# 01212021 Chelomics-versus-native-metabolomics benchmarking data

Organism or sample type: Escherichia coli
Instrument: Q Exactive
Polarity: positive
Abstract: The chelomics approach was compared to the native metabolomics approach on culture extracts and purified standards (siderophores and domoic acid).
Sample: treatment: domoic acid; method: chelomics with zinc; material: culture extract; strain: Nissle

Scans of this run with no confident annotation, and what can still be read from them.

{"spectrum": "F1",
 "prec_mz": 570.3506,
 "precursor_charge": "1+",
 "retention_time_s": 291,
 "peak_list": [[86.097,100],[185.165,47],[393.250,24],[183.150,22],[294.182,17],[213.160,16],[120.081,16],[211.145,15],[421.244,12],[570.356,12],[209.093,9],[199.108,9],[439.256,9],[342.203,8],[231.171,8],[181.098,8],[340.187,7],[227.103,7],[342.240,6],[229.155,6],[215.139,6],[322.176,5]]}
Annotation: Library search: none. No formula scored well. Low-mass fragments fit 120.081 C8H10N+, 86.097 C5H12N+.

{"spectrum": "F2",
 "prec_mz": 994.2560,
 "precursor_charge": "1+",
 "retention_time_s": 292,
 "peak_list": [[224.056,100,"C10H10NO5+"],[266.066,70,"C12H12NO6+"],[332.077,16,"C16H14NO7+"],[489.114,12],[179.034,11,"C9H7O4+"],[178.050,10,"C9H8NO3+"],[386.109,9,"C16H20NO10+"],[137.024,9,"C7H5O3+"],[290.067,8,"C14H12NO6+"],[263.056,8,"C13H11O6+"],[302.067,7,"C15H12NO6+"],[299.075,7],[293.077,6,"C13H13N2O6+"],[368.097,6,"C16H18NO9+"],[206.045,6,"C10H8NO4+"],[157.061,6,"C6H9N2O3+"],[245.045,6,"C13H9O5+"],[314.066,5,"C16H12NO6+"],[196.061,5,"C9H10NO4+"],[350.088,5,"C16H16NO8+"],[220.061,5,"C11H10NO4+"],[227.034,4,"C13H7O4+"]]}
Annotation: [M+H]+ of C42H47N3O25; a weak lead is diglucosyl-enterobactin, O=C(NC1COC(=O)C(NC(=O)c2cc(C3OC(CO)C(O)C(O)C3O)cc(O)c2O)COC(=O)C(NC(=O)c2cc(C3OC(CO)C(O)C(O)C3O)cc(O)c2O)COC1=O)c1cccc(O)c1O or something close to it. Estimated probability 0.51.
Structure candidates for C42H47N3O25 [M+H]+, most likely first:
  diglucosyl-enterobactin, O=C(NC1COC(=O)C(NC(=O)c2cc(C3OC(CO)C(O)C(O)C3O)cc(O)c2O)COC(=O)C(NC(=O)c2cc(C3OC(CO)C(O)C(O)C3O)cc(O)c2O)COC1=O)c1cccc(O)c1O, p=21%
  something else, p=79%

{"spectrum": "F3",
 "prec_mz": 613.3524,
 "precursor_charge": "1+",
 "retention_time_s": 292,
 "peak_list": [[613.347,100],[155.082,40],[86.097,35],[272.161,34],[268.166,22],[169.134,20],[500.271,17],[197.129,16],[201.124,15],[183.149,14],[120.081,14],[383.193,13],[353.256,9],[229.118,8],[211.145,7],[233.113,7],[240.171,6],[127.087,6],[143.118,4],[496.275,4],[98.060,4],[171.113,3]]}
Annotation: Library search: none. No formula scored well. Low-mass fragments fit 171.113 C8H15N2O2+, 169.134 C9H17N2O+, 155.082 C7H11N2O2+, 143.118 C7H15N2O+, 127.087 C6H11N2O+, 120.081 C8H10N+, 98.060 C5H8NO+, 86.097 C5H12N+.

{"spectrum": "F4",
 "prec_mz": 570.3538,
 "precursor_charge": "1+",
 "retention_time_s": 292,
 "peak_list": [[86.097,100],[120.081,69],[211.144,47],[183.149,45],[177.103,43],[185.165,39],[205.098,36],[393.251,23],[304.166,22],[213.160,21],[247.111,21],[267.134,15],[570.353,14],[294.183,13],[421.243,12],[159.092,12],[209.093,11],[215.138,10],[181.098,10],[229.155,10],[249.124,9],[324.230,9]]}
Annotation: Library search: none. Candidate ion formulas, none certain: C32H48N3O6+, score 0.17. Low-mass fragments fit 159.092 C10H11N2+, 120.081 C8H10N+, 86.097 C5H12N+.

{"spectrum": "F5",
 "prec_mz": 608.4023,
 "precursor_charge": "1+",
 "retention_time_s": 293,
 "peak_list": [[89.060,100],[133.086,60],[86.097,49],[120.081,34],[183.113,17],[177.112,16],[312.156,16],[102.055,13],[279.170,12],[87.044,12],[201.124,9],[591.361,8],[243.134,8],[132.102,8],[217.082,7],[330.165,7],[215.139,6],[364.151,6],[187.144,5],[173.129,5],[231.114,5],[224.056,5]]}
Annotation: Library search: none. Candidate ion formulas, none certain: C31H54N5O7+, score 0.54. If right, neutral C31H53N5O7, [M+H]+. If C31H54N5O7+: assigned ions: 364.151 C17H22N3O6+, 312.156 C14H22N3O5+, 279.170 C15H23N2O3+, 243.134 C11H19N2O4+, 217.082 C8H13N2O5+, 215.139 C10H19N2O3+, 201.124 C9H17N2O3+, 187.144 C9H19N2O2+, 183.113 C9H15N2O2+, 173.129 C8H17N2O2+, 132.102 C6H14NO2+, 120.081 C8H10N+, 102.055 C4H8NO2+, 87.044 C4H7O2+, 86.097 C5H12N+.

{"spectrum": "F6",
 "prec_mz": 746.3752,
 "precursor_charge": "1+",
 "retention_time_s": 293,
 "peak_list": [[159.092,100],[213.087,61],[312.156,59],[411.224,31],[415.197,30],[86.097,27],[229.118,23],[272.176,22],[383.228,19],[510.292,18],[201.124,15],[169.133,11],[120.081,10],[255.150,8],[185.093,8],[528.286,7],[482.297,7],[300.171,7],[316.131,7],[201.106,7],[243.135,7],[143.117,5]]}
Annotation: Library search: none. Candidate ion formulas, none certain: C33H57N5O12P+, score 0.10. Low-mass fragments fit 159.092 C10H11N2+, 120.081 C8H10N+, 86.097 C5H12N+.

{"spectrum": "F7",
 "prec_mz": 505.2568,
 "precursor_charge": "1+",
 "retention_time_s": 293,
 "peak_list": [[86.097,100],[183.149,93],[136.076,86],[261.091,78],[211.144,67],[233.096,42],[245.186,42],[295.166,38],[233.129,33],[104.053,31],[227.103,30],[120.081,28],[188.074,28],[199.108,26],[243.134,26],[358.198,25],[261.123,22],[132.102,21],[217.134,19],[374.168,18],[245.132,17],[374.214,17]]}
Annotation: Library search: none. No formula scored well. Low-mass fragments fit 136.076 C8H10NO+, 132.102 C6H14NO2+, 120.081 C8H10N+, 86.097 C5H12N+.

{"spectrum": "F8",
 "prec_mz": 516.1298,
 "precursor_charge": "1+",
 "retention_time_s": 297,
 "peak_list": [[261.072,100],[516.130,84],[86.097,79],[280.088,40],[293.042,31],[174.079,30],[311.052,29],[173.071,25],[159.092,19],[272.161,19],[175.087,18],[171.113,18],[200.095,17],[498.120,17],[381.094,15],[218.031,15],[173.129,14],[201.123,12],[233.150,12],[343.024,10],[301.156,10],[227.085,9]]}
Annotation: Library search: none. Candidate ion formulas, none certain: C21H22N7O7S+, score 0.20. Losses from the precursor: H2O to 498.120. Low-mass fragments fit 173.129 C8H17N2O2+, 171.113 C8H15N2O2+, 159.092 C10H11N2+, 86.097 C5H12N+.

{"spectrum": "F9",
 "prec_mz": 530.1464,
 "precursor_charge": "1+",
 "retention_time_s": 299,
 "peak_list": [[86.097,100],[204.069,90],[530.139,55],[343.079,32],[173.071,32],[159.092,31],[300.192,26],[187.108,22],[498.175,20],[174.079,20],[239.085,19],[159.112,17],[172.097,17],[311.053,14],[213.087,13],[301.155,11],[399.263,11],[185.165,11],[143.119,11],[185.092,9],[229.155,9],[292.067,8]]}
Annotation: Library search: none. No formula scored well. Low-mass fragments fit 172.097 C8H14NO3+, 159.092 C10H11N2+, 143.119 C7H15N2O+, 86.097 C5H12N+.

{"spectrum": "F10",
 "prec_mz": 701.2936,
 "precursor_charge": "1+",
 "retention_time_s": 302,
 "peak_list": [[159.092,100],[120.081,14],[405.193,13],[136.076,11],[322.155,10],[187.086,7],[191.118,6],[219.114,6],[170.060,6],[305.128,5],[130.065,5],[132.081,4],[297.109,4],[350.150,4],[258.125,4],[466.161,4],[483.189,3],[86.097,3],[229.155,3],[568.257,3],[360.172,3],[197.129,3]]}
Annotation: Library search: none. Candidate ion formulas, none certain: C45H38FN4O3+, score 0.37; C42H39F2N4O4+, score 0.34. Low-mass fragments fit 159.092 C10H11N2+, 136.076 C8H10NO+, 120.081 C8H10N+.

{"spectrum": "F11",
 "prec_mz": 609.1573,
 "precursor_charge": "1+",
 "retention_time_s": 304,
 "peak_list": [[266.066,100,"C12H12NO6+"],[386.109,39,"C16H20NO10+"],[206.045,33,"C10H8NO4+"],[179.034,23,"C9H7O4+"],[137.023,21,"C7H5O3+"],[86.097,17,"C5H12N+"],[332.077,16,"C16H14NO7+"],[368.098,13,"C16H18NO9+"],[284.077,12,"C12H14NO7+"],[290.066,11,"C14H12NO6+"],[299.077,10,"C13H15O8+"],[236.056,9,"C11H10NO5+"],[353.098,7,"C15H17N2O8+"],[302.066,7,"C15H12NO6+"],[229.118,6,"C10H17N2O4+"],[350.087,6,"C16H16NO8+"],[296.077,6,"C13H14NO7+"],[220.061,6,"C11H10NO4+"],[263.055,6,"C13H11O6+"],[187.144,5,"C9H19N2O2+"],[312.155,5],[157.061,5,"C6H9N2O3+"]]}
Annotation: Likely formula C26H28N2O15 ([M+H]+, ion C26H29N2O15+). A better scan would help confirm this. Estimated probability 0.76.
Structure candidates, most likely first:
  O=C(NC1COC(=O)C(NC(=O)c2cc(C3OC(CO)C(O)C(O)C3O)cc(O)c2O)COC1=O)c1cccc(O)c1O as [M+H]+ (in silico), p=6%
  O=C(NC(COC(=O)C(CO)NC(=O)c1cc(C2OC(CO)C(O)C(O)C2O)cc(O)c1O)C(=O)O)c1cccc(O)c1O as [M+H-H2O]+, p=6%
  O=C(NC(COC(=O)C(CO)NC(=O)c1cccc(O)c1O)C(=O)O)c1cc(C2OC(CO)C(O)C(O)C2O)cc(O)c1O as [M+H-H2O]+, p=3%
  something else, p=85%

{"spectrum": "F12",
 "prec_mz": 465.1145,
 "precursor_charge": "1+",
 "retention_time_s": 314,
 "peak_list": [[224.056,100,"C10H10NO5+"],[137.023,20,"C7H5O3+"],[196.061,16,"C9H10NO4+"],[178.050,13,"C9H8NO3+"],[150.055,5,"C8H8NO2+"],[157.061,2]]}
Annotation: [M+H]+ of C20H20N2O11; best candidate, uncertain: 2,3-dihydroxy-N-benzoylserine dimer, O=C(NC(COC(=O)C(CO)NC(=O)c1cccc(O)c1O)C(=O)O)c1cccc(O)c1O. Estimated probability 0.58.
Structure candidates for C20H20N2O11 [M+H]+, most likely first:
  2,3-dihydroxy-N-benzoylserine dimer, O=C(NC(COC(=O)C(CO)NC(=O)c1cccc(O)c1O)C(=O)O)c1cccc(O)c1O, p=58%
  something else, p=42%

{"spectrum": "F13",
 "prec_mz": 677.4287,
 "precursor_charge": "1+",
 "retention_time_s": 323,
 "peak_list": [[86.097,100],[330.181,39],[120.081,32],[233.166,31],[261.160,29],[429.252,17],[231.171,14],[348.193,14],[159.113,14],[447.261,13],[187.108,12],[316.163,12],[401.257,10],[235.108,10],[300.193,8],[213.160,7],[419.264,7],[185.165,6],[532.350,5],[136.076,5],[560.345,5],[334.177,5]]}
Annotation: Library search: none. No formula scored well. Low-mass fragments fit 159.113 C7H15N2O2+, 120.081 C8H10N+, 86.097 C5H12N+.

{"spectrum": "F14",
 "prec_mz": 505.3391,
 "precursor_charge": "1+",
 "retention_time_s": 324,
 "peak_list": [[86.097,100,"C5H12N+"],[199.181,44,"C11H23N2O+"],[227.176,36,"C12H23N2O2+"],[279.171,34,"C15H23N2O3+"],[120.081,17,"C8H10N+"],[166.086,7,"C9H12NO2+"],[233.166,5,"C14H21N2O+"],[340.261,5,"C18H34N3O3+ (C9H11NO2 lost)"],[261.161,3],[245.186,3]]}
Annotation: [M+H]+ of C27H44N4O5; a weak lead is CC(C)CC(N)C(=O)NC(CC(C)C)C(=O)NC(CC(C)C)C(=O)NC(Cc1ccccc1)C(=O)O or something close to it. Likely class: Polypeptides. Estimated probability 0.52.
Structure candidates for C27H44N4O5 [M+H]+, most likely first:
  CC(C)CC(N)C(=O)NC(CC(C)C)C(=O)NC(CC(C)C)C(=O)NC(Cc1ccccc1)C(=O)O, p=16%
  CCC(C)C(N)C(=O)NC(C(=O)NC(C(=O)NC(Cc1ccccc1)C(=O)O)C(C)CC)C(C)CC, p=6%
  something else, p=78%

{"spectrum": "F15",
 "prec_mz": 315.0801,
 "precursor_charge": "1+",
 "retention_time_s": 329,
 "peak_list": [[271.090,100,"C15H15N2OS+ (CO2 lost)"],[254.064,35,"C15H12NOS+ (CH3NO2 lost)"],[315.080,29,"C16H15N2O3S+ precursor"],[190.032,18,"C10H8NOS+ (C6H7NO2 lost)"],[269.074,17,"C15H13N2OS+ (CH2O2 lost)"],[228.048,14,"C13H10NOS+ (C3H5NO2 lost)"],[178.032,10,"C9H8NOS+ (C7H7NO2 lost)"],[152.053,7,"C8H10NS+ (C8H5NO3 lost)"],[192.048,7,"C10H10NOS+ (C6H5NO2 lost)"],[118.066,4],[162.092,4],[150.038,3],[86.097,3],[137.024,3],[135.027,3],[80.050,3],[191.041,3],[117.058,2],[269.100,2],[294.107,2],[94.066,2],[137.006,2]]}
Annotation: Likely formula C16H14N2O3S ([M+H]+, ion C16H15N2O3S+). Estimated probability 0.87.

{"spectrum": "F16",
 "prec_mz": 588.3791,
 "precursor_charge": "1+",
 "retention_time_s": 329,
 "peak_list": [[120.081,100,"C8H10N+"],[217.135,91,"C13H17N2O+"],[86.097,90,"C5H12N+"],[245.130,87,"C14H17N2O2+"],[588.376,61,"C31H50N5O6+ precursor"],[211.145,51,"C11H19N2O2+"],[358.213,50,"C20H28N3O3+"],[183.150,45,"C10H19N2O+"],[457.283,41],[169.134,34,"C9H17N2O+"],[344.197,33,"C19H26N3O3+"],[197.130,21],[219.150,21,"C13H19N2O+"],[185.165,20,"C10H21N2O+"],[229.156,20,"C11H21N2O3+"],[429.290,19,"C29H37N2O+ (C2H13N3O5 lost)"],[159.092,19,"C10H11N2+"],[233.166,15],[213.160,12,"C11H21N2O2+"],[247.144,11,"C14H19N2O2+"],[160.096,11],[245.187,10,"C12H25N2O3+"]]}
Annotation: [M+H]+ of C31H49N5O6; a weak lead is CCC(C)C(NC(=O)C1CCCN1C(=O)C(N)Cc1ccccc1)C(=O)NC(CC(C)C)C(=O)NC(C(=O)O)C(C)C or something close to it. Likely class: Polypeptides. Estimated probability 0.51.

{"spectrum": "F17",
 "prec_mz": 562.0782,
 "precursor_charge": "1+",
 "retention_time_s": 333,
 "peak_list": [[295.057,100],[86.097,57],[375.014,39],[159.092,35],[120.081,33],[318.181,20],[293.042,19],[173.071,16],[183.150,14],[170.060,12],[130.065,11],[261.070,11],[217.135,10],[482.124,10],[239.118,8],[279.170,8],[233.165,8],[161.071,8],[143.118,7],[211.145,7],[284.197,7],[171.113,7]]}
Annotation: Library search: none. No formula scored well. Low-mass fragments fit 171.113 C8H15N2O2+, 159.092 C10H11N2+, 143.118 C7H15N2O+, 130.065 C9H8N+, 120.081 C8H10N+, 86.097 C5H12N+.

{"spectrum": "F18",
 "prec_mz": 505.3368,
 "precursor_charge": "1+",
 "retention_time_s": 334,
 "peak_list": [[86.097,100,"C5H12N+"],[120.081,57,"C8H10N+"],[233.165,31,"C14H21N2O+"],[227.176,31,"C12H23N2O2+"],[199.181,29,"C11H23N2O+"],[261.160,27,"C15H21N2O2+"],[279.170,25,"C15H23N2O3+"],[245.186,20,"C12H25N2O3+"],[374.244,4,"C21H32N3O3+ (C6H13NO2 lost)"],[340.260,4],[209.048,3],[166.086,2],[132.102,2],[136.075,2]]}
Annotation: [M+H]+ of C27H44N4O5; a weak lead is CC(C)CC(N)C(=O)NC(CC(C)C)C(=O)NC(CC(C)C)C(=O)NC(Cc1ccccc1)C(=O)O or something close to it. Likely class: Polypeptides. Estimated probability 0.52.
Structure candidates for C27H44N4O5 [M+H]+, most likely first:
  CC(C)CC(N)C(=O)NC(CC(C)C)C(=O)NC(CC(C)C)C(=O)NC(Cc1ccccc1)C(=O)O, p=16%
  CCC(C)C(N)C(=O)NC(C(=O)NC(C(=O)NC(Cc1ccccc1)C(=O)O)C(C)CC)C(C)CC, p=6%
  something else, p=78%

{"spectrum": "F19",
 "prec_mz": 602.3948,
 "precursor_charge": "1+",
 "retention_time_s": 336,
 "peak_list": [[183.149,100,"C10H19N2O+"],[211.144,83,"C11H19N2O2+"],[342.239,68,"C17H32N3O4+"],[86.097,63,"C5H12N+"],[120.081,29,"C8H10N+"],[233.165,16,"C14H21N2O+"],[602.393,16,"C32H52N5O6+ precursor"],[324.228,15,"C17H30N3O3+"],[245.186,13,"C12H25N2O3+"],[199.181,11,"C11H23N2O+"],[217.135,10,"C13H17N2O+"],[358.214,10,"C20H28N3O3+"],[261.162,10],[376.223,9,"C20H30N3O4+"],[245.130,9,"C14H17N2O2+"],[279.171,8,"C15H23N2O3+"],[229.155,8,"C11H21N2O3+"],[489.305,6],[471.297,5,"C26H39N4O4+ (C6H13NO2 lost)"],[227.176,5,"C12H23N2O2+"],[443.304,4],[132.102,3]]}
Annotation: Likely formula C32H51N5O6 ([M+H]+, ion C32H52N5O6+). Estimated probability 0.88.

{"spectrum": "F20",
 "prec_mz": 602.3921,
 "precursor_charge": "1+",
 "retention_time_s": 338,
 "peak_list": [[183.149,100,"C10H19N2O+"],[211.144,85,"C11H19N2O2+"],[86.097,78,"C5H12N+"],[376.223,64,"C20H30N3O4+"],[217.134,54,"C13H17N2O+"],[342.239,50,"C17H32N3O4+"],[120.081,46,"C8H10N+"],[245.129,41,"C14H17N2O2+"],[229.155,28,"C11H21N2O3+"],[602.392,25,"C32H52N5O6+ precursor"],[324.228,23,"C17H30N3O3+"],[199.181,23,"C11H23N2O+"],[279.170,20,"C15H23N2O3+"],[227.176,16,"C12H23N2O2+"],[358.216,14,"C22H30O4+•"],[233.164,13,"C12H19N5+•"],[245.186,12,"C12H25N2O3+"],[261.162,11],[471.299,8],[489.308,7,"C26H41N4O5+ (C6H11NO lost)"],[443.304,5],[437.314,5,"C23H41N4O4+ (C9H11NO2 lost)"]]}
Annotation: Likely formula C32H51N5O6 ([M+H]+, ion C32H52N5O6+). Estimated probability 0.89.

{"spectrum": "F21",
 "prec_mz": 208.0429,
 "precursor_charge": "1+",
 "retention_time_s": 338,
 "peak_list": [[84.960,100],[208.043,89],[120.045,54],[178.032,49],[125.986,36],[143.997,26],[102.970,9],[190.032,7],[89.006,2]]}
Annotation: Likely formula C10H9NO2S ([M+H]+, ion C10H10NO2S+).

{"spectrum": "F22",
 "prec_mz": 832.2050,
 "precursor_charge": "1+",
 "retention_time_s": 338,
 "peak_list": [[224.056,100,"C10H10NO5+"],[266.066,54,"C12H12NO6+"],[206.045,22,"C10H8NO4+"],[137.023,22,"C7H5O3+"],[489.115,14,"C22H21N2O11+"],[386.109,12,"C16H20NO10+"],[332.077,12,"C16H14NO7+"],[178.050,10,"C9H8NO3+"],[293.076,7,"C13H13N2O6+"],[302.066,7,"C15H12NO6+"],[196.061,6,"C9H10NO4+"],[290.066,6,"C14H12NO6+"],[157.061,5,"C6H9N2O3+"],[555.125,5,"C26H23N2O12+"],[609.159,5],[368.098,5,"C16H18NO9+"],[311.088,4,"C13H15N2O7+"],[179.034,4,"C9H7O4+"],[263.056,4],[220.061,3],[183.150,3],[296.077,3]]}
Annotation: Likely formula C36H37N3O20 ([M+H]+, ion C36H38N3O20+). Estimated probability 0.74.
Structure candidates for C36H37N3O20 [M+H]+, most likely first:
  monoglucosyl-enterobactin, O=C(NC1COC(=O)C(NC(=O)c2cccc(O)c2O)COC(=O)C(NC(=O)c2cc(C3OC(CO)C(O)C(O)C3O)cc(O)c2O)COC1=O)c1cccc(O)c1O, p=10%
  something else, p=90%
